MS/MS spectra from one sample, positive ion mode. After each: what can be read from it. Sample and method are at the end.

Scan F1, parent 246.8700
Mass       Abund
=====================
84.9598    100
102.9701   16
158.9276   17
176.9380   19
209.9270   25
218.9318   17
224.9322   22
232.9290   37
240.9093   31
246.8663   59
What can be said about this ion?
Likely inorganic or metal-containing ion. RT = 20 s

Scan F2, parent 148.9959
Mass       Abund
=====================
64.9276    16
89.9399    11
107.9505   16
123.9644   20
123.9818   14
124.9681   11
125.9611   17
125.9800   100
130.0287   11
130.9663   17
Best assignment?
Likely inorganic or metal-containing ion. RT = 26 s

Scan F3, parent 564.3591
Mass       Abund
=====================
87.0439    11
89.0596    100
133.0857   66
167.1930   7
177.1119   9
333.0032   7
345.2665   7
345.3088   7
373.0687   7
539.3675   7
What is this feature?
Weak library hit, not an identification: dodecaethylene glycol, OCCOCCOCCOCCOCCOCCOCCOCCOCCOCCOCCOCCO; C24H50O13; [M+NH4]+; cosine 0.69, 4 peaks. RT = 178 s

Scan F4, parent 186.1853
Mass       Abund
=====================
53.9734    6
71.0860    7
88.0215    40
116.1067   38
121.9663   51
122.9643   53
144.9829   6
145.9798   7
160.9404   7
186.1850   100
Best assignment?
Ion C11H24NO+, likely [M+H]+ of C11H23NO; structure open. RT = 511 s

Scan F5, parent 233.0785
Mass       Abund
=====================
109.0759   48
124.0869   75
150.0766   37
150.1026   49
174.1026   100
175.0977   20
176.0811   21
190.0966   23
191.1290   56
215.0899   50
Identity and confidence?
Unassigned. RT = 710 s

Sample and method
Source given for the study: C57BL/6N
MS platform: Q Exactive
Study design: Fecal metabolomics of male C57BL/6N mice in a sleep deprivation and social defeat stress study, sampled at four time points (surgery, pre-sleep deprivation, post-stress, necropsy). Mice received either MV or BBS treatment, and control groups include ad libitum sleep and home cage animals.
Sample metadata: extract: methanol-water (1:1); material: drinking water; time: necropsy; method: C18 reverse phase, positive mode, Q Exactive; latitude and longitude as deposited: 42.06 N, 87.67 W
Project: ONR Primary - Stool
